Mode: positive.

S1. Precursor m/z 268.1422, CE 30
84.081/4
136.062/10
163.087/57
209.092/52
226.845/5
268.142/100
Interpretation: Low-mass fragments fit 136.062 C5H6N5+, 84.081 C5H10N+. Often a marker: 136.062 (protonated adenine); isomers are possible. Formula: undetermined. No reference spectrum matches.

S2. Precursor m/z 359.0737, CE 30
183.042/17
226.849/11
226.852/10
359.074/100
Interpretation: Best ion formula, uncertain: C16H16NaO8+.

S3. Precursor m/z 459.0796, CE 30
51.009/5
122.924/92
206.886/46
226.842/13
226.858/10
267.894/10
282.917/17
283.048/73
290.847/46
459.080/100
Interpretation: Likely inorganic or metal-containing ion. Confidence 0.80.

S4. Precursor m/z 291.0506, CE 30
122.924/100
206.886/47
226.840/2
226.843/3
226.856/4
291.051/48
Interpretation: Likely inorganic or metal-containing ion. Confidence 0.80.

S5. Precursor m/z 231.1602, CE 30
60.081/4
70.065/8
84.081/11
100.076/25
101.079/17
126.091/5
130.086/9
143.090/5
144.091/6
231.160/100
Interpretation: Low-mass fragments fit 84.081 C5H10N+, 70.065 C4H8N+. Often a marker: 84.081 (lysine or pipecolate immonium), 70.065 (proline immonium); isomers are possible. Formula: undetermined. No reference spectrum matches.

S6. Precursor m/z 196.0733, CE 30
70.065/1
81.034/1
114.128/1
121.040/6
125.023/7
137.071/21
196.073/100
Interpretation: Composition C8H15KNO2+; not identified further. Another ion of the same compound would help confirm this.

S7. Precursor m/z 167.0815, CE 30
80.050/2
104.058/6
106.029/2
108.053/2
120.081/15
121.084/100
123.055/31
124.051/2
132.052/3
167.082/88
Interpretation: Low-mass fragments fit 123.055 C6H7N2O+, 120.081 C8H10N+. Often a marker: 120.081 (phenylalanine immonium); isomers are possible. Formula: undetermined. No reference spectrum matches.

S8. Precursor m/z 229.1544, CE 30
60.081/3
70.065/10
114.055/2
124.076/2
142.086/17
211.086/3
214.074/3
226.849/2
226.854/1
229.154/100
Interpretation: [M]+ of C11H21N2O3; best candidate, uncertain: Tmap, CC(C(=O)N1CCCC1C(=O)[O-])[N+](C)(C)C. Likely class: Carboxylic acids and derivatives. Confidence 0.69.
Peaks: 60.081 C3H10N+; 70.065 C4H8N+; 114.055 C5H8NO2+; 124.076 C7H10NO+; 142.086 C7H12NO2+; 229.154 C11H21N2O3+ (precursor)
Ranked candidates for C11H20N2O3 [M]+: Tmap, CC(C(=O)N1CCCC1C(=O)[O-])[N+](C)(C)C (69%); not listed (31%)

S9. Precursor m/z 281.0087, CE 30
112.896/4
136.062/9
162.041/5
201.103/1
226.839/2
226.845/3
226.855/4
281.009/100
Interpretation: Low-mass fragments fit 162.041 C6H4N5O+. Formula: undetermined. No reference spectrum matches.

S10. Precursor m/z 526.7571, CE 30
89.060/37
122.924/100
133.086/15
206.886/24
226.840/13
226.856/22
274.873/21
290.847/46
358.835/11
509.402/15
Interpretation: Likely inorganic or metal-containing ion. Confidence 0.80.

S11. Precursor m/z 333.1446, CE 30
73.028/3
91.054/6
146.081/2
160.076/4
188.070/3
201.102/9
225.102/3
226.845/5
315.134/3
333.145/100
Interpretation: Losses from the precursor: H2O to 315.134, C5H8O4 to 201.102. Low-mass fragments fit 146.081 C6H12NO3+, 91.054 C7H7+, 73.028 C3H5O2+. Often a marker: 91.054 (benzyl or tropylium); isomers are possible. Formula: undetermined. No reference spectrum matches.

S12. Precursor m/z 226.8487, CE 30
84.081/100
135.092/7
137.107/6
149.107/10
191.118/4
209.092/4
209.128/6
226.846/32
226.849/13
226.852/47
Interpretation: Formula: undetermined. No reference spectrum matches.

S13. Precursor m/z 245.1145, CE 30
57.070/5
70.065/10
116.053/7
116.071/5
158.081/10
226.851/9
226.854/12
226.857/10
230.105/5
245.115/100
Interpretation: Losses from the precursor: C5H7NO3 to 116.071. Low-mass fragments fit 158.081 C7H12NO3+, 116.071 C5H10NO2+, 70.065 C4H8N+, 57.070 C4H9+. Often a marker: 70.065 (proline immonium); isomers are possible. Formula: undetermined. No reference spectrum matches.

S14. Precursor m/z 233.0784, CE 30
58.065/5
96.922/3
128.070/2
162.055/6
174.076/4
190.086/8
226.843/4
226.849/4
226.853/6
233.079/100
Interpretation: Low-mass fragments fit 174.076 C7H12NO4+, 128.070 C6H10NO2+, 58.065 C3H8N+. Formula: undetermined. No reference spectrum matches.

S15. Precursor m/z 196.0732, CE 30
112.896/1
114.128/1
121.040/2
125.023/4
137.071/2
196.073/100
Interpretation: Composition C8H15KNO2+; not identified further. Another ion of the same compound would help confirm this.

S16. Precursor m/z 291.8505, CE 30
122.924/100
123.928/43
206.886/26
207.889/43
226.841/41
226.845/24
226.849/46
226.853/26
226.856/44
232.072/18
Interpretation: Likely inorganic or metal-containing ion. Confidence 0.65.

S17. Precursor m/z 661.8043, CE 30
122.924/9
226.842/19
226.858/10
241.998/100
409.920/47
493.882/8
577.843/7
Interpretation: Likely inorganic or metal-containing ion. Confidence 0.80.

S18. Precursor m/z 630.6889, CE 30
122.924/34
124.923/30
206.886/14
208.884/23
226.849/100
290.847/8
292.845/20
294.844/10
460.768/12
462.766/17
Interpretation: Likely inorganic or metal-containing ion. Confidence 0.80.

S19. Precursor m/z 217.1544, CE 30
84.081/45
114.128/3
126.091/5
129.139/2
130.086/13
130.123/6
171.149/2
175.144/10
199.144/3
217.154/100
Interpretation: [M+H]+ of C10H20N2O3; best candidate, uncertain: N2-acetyl,N6,N6-dimethyllysine, CC(=O)NC(CCCCN(C)C)C(=O)O. Likely class: Carboxylic acids and derivatives. Confidence 0.69.
Peaks: 84.081 C5H10N+; 114.128 C7H16N+; 126.091 C7H12NO+; 129.139 C7H17N2+; 130.086 C6H12NO2+; 130.123 C7H16NO+; 171.149 C9H19N2O+; 175.144 C8H19N2O2+; 199.144 C10H19N2O2+; 217.154 C10H21N2O3+ (precursor)
Ranked candidates for C10H20N2O3 [M+H]+: N2-acetyl,N6,N6-dimethyllysine, CC(=O)NC(CCCCN(C)C)C(=O)O (69%); not listed (31%)

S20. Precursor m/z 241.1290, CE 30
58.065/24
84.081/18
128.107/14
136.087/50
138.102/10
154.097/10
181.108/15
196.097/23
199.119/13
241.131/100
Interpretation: Losses from the precursor: C2H2O to 199.119, C2H4O2 to 181.108. Candidate ion formulas, none certain: C10H17N4O3+ 0.81. Top candidate: [M+H]+ of C10H16N4O3. If C10H17N4O3+: peaks explained: 199.119 C8H15N4O2+, 181.108 C8H13N4O+, 154.097 C7H12N3O+, 138.102 C7H12N3+, 136.087 C7H10N3+, 128.107 C7H14NO+, 84.081 C5H10N+, 58.065 C3H8N+. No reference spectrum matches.

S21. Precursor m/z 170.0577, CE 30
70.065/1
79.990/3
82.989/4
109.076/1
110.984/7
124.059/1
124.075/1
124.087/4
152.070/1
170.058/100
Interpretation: Losses from the precursor: C3H9N to 110.984. Low-mass fragments fit 70.065 C4H8N+. Formula: undetermined. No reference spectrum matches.

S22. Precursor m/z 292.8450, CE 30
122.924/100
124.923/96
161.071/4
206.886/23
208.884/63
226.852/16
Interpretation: Likely inorganic or metal-containing ion. Confidence 0.80.

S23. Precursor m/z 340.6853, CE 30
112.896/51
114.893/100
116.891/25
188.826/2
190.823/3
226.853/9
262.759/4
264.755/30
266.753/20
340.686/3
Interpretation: Likely inorganic or metal-containing ion. Confidence 0.80.

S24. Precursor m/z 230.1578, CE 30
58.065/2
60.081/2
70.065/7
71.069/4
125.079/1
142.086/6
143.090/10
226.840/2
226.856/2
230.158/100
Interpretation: Composition C11H21N2O3+; not identified further. The selected precursor is its M+1 isotope peak.

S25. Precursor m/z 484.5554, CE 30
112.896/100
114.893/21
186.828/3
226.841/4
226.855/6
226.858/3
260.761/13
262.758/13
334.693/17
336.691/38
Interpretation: Likely inorganic or metal-containing ion. Confidence 0.80.

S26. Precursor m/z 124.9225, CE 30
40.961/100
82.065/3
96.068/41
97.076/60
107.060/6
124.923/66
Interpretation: Formula: undetermined. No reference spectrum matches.

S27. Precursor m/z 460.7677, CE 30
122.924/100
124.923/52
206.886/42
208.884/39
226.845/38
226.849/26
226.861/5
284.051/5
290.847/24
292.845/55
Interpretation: Likely inorganic or metal-containing ion. Confidence 0.80.

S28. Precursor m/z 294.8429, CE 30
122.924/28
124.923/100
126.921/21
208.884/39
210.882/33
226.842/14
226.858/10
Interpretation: Likely inorganic or metal-containing ion. Confidence 0.80.

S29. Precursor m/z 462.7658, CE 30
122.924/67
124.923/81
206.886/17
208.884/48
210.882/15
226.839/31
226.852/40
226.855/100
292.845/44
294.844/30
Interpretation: Likely inorganic or metal-containing ion. Confidence 0.80.

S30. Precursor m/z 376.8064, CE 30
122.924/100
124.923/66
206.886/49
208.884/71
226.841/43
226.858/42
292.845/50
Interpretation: Likely inorganic or metal-containing ion. Confidence 0.80.

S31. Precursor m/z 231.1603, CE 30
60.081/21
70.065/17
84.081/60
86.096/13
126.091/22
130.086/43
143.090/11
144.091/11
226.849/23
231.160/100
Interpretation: Low-mass fragments fit 84.081 C5H10N+, 70.065 C4H8N+. Often a marker: 84.081 (lysine or pipecolate immonium), 70.065 (proline immonium); isomers are possible. Formula: undetermined. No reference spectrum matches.

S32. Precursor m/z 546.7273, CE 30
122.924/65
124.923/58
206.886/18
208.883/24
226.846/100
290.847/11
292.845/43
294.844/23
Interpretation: Likely inorganic or metal-containing ion. Confidence 0.80.

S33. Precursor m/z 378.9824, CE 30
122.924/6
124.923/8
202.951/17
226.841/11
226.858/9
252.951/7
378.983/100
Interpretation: Likely inorganic or metal-containing ion. Confidence 0.65.

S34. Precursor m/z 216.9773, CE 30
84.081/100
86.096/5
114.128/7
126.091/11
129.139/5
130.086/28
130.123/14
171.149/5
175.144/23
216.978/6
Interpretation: Formula: undetermined. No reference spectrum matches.
